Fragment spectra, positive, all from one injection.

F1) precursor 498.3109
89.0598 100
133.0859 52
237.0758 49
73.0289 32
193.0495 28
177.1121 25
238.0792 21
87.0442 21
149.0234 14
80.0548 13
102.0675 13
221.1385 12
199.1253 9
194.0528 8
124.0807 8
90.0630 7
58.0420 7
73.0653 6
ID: Low-mass fragments fit 89.0598 C4H9O2+, 87.0442 C4H7O2+, 73.0653 C4H9O+, 73.0289 C3H5O2+. The spectrum may be mixed. tR 619 s. CE 30.

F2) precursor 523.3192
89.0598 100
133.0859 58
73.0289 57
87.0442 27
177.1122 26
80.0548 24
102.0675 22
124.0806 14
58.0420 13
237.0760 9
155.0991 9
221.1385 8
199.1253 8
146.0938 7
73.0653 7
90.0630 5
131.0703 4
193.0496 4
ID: Low-mass fragments fit 89.0598 C4H9O2+, 87.0442 C4H7O2+, 73.0653 C4H9O+, 73.0289 C3H5O2+. Ranked ion formulas (unconfirmed): C29H48O6P+ (score 0.24, explains 86%). The spectrum may be mixed. tR 628 s. CE 30.

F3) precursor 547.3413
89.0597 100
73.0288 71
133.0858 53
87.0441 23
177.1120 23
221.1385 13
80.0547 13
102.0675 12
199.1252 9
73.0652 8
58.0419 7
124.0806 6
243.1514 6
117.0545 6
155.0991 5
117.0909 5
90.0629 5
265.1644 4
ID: Low-mass fragments fit 117.0545 C5H9O3+, 89.0597 C4H9O2+, 87.0441 C4H7O2+, 73.0652 C4H9O+, 73.0288 C3H5O2+. Ranked ion formulas (unconfirmed): C28H52O8P+ (score 0.27, explains 89%). The spectrum may be mixed. tR 629 s. CE 30.

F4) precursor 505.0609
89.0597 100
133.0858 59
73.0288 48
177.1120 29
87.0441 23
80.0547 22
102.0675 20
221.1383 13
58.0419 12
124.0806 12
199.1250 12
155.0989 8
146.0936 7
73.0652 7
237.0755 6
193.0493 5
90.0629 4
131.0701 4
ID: Low-mass fragments fit 89.0597 C4H9O2+, 87.0441 C4H7O2+, 73.0652 C4H9O+, 73.0288 C3H5O2+. The spectrum may be mixed. tR 622 s. CE 30.

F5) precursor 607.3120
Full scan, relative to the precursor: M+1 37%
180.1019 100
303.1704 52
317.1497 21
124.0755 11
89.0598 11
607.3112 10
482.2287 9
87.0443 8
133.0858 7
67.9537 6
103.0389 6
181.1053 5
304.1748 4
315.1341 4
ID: Fragments: 482.2287 C26H32N3O6+, 317.1497 C17H21N2O4+, 303.1704 C17H23N2O3+, 180.1019 C10H14NO2+, 124.0755 C7H10NO+, 87.0443 C4H7O2+. Ion C33H43N4O7+, likely [M+H]+ of C33H42N4O7; structure open. Class: Tetrapyrroles and derivatives. tR 615 s. CE 30.

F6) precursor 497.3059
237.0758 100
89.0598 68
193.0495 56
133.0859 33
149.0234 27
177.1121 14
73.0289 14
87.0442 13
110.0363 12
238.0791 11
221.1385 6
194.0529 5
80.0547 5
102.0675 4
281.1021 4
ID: Low-mass fragments fit 89.0598 C4H9O2+, 87.0442 C4H7O2+, 73.0289 C3H5O2+. The spectrum may be mixed. tR 618 s. CE 30.

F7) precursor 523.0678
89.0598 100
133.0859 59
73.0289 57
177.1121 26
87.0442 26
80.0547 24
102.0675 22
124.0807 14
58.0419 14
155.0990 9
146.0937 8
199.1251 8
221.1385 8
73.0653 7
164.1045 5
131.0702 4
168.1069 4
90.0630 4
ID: Low-mass fragments fit 89.0598 C4H9O2+, 87.0442 C4H7O2+, 73.0653 C4H9O+, 73.0289 C3H5O2+. The spectrum may be mixed. tR 627 s. CE 30.

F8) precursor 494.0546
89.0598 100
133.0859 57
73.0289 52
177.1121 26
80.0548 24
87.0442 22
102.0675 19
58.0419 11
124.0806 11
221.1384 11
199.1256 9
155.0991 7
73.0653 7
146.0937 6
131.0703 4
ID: Low-mass fragments fit 89.0598 C4H9O2+, 87.0442 C4H7O2+, 73.0653 C4H9O+, 73.0289 C3H5O2+. Ranked ion formulas (unconfirmed): C13H21NO17P+ (score 0.16, explains 82%). The spectrum may be mixed. tR 618 s. CE 30.

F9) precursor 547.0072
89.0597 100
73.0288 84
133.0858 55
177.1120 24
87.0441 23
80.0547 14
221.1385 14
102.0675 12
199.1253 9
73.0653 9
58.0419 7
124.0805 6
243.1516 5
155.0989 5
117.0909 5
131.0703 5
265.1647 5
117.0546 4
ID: Low-mass fragments fit 89.0597 C4H9O2+, 87.0441 C4H7O2+, 73.0653 C4H9O+, 73.0288 C3H5O2+. The spectrum may be mixed. tR 628 s. CE 30.

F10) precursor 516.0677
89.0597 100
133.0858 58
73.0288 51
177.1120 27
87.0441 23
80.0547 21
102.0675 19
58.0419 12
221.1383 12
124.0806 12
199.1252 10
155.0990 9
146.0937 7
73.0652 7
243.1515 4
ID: Low-mass fragments fit 89.0597 C4H9O2+, 87.0441 C4H7O2+, 73.0652 C4H9O+, 73.0288 C3H5O2+. The spectrum may be mixed. tR 624 s. CE 30.

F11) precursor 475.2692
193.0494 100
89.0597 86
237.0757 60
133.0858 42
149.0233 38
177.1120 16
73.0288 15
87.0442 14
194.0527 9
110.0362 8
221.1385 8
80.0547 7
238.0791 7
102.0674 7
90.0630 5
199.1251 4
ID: Likely multiply charged ion. Another ion of the same compound would help confirm this. The spectrum may be mixed. tR 611 s. CE 30.

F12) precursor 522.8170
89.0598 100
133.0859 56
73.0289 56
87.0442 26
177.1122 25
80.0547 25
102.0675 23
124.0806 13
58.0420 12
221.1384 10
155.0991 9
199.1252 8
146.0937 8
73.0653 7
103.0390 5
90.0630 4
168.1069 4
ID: Low-mass fragments fit 89.0598 C4H9O2+, 87.0442 C4H7O2+, 73.0653 C4H9O+, 73.0289 C3H5O2+. The spectrum may be mixed. tR 627 s. CE 30.

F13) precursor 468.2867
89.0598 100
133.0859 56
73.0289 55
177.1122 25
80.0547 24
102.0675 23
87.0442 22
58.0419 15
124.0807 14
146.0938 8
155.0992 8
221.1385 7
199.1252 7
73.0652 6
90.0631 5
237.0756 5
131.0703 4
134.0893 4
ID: Low-mass fragments fit 89.0598 C4H9O2+, 87.0442 C4H7O2+, 73.0652 C4H9O+, 73.0289 C3H5O2+. Ranked ion formulas (unconfirmed): C25H43NO5P+ (score 0.17, explains 84%). The spectrum may be mixed. tR 614 s. CE 30.

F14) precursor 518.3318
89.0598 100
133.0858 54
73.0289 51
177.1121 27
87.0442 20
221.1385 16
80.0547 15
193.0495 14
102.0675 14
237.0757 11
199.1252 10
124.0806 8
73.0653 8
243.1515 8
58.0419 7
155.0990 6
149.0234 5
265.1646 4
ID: Low-mass fragments fit 89.0598 C4H9O2+, 87.0442 C4H7O2+, 73.0653 C4H9O+, 73.0289 C3H5O2+. Ranked ion formulas (unconfirmed): C26H48NO9+ (score 0.41, explains 81%). The spectrum may be mixed. tR 621 s. CE 30.

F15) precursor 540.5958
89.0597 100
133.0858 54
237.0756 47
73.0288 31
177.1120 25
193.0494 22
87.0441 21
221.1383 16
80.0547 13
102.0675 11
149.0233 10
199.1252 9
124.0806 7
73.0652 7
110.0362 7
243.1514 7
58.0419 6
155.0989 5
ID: Low-mass fragments fit 89.0597 C4H9O2+, 87.0441 C4H7O2+, 73.0652 C4H9O+, 73.0288 C3H5O2+. The spectrum may be mixed. tR 629 s. CE 30.

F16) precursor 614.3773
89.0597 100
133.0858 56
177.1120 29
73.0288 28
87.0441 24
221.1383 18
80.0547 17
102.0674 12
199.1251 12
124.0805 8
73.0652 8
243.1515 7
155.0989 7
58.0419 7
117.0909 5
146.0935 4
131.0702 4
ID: Low-mass fragments fit 117.0909 C6H13O2+, 89.0597 C4H9O2+, 87.0441 C4H7O2+, 73.0652 C4H9O+, 73.0288 C3H5O2+. The spectrum may be mixed. tR 610 s. CE 30.

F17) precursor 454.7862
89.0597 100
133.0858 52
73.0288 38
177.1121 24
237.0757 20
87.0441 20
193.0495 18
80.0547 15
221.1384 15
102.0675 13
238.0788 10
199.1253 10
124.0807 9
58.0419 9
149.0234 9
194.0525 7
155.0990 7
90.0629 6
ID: Low-mass fragments fit 89.0597 C4H9O2+, 87.0441 C4H7O2+, 73.0288 C3H5O2+. The spectrum may be mixed. tR 607 s. CE 30.

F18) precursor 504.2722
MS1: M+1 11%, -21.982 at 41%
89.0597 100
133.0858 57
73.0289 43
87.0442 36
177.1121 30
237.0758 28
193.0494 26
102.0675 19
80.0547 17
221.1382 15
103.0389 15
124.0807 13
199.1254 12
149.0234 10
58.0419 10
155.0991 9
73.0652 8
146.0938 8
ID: [M+K]+ of C26H43NO6; probably glycocholic acid, CC(CCC(=O)NCC(=O)O)C1CCC2C3C(O)CC4CC(O)CCC4(C)C3CC(O)C12C or a near isomer. Class: Steroids and steroid derivatives. Another ion of the same compound would help confirm this. tR 624 s. CE 30.

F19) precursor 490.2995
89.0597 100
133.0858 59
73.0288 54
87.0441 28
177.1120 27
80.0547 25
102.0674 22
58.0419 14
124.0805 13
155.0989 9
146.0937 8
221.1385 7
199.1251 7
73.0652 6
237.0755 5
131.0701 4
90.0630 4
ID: Best ion formula, uncertain: C24H44NO9+. This spectrum alone may not be enough to confirm it. The spectrum may be mixed. tR 620 s. CE 30.

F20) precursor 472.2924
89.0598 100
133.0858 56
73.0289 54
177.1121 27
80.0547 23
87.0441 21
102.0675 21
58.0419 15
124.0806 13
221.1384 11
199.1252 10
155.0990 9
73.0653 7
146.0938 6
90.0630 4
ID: Low-mass fragments fit 89.0598 C4H9O2+, 87.0441 C4H7O2+, 73.0653 C4H9O+, 73.0289 C3H5O2+. The spectrum may be mixed. tR 613 s. CE 30.

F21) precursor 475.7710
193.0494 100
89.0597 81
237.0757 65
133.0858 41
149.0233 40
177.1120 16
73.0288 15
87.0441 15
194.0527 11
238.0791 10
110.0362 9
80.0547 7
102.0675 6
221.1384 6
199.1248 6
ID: Low-mass fragments fit 89.0597 C4H9O2+, 87.0441 C4H7O2+, 73.0288 C3H5O2+. The spectrum may be mixed. tR 611 s. CE 30.

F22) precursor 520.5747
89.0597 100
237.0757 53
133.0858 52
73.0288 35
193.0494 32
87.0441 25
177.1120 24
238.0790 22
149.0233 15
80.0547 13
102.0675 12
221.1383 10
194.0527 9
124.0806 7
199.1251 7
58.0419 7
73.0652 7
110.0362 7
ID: Low-mass fragments fit 89.0597 C4H9O2+, 87.0441 C4H7O2+, 73.0652 C4H9O+, 73.0288 C3H5O2+. The spectrum may be mixed. tR 624 s. CE 30.

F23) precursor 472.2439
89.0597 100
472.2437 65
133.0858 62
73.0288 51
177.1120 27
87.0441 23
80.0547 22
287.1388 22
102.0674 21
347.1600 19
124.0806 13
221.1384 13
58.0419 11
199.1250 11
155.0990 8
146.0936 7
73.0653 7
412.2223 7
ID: Best ion formula, uncertain: C23H39NO7P+. This spectrum alone may not be enough to confirm it. The spectrum may be mixed. tR 612 s. CE 30.

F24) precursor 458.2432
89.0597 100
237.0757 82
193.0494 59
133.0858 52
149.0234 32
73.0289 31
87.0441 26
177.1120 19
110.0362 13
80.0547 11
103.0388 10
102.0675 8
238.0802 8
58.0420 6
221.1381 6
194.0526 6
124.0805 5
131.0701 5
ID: Low-mass fragments fit 103.0388 C4H7O3+, 89.0597 C4H9O2+, 87.0441 C4H7O2+, 73.0289 C3H5O2+. The spectrum may be mixed. tR 612 s. CE 30.

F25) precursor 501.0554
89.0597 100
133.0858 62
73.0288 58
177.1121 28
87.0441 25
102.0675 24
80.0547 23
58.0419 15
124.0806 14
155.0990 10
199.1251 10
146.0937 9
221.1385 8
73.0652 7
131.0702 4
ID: Low-mass fragments fit 89.0597 C4H9O2+, 87.0441 C4H7O2+, 73.0652 C4H9O+, 73.0288 C3H5O2+. Ranked ion formulas (unconfirmed): C16H23O14P2+ (score 0.45, explains 84%). The spectrum may be mixed. tR 622 s. CE 30.

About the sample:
Mass spectrometer: Thermo Scientific Q Exactive Plus
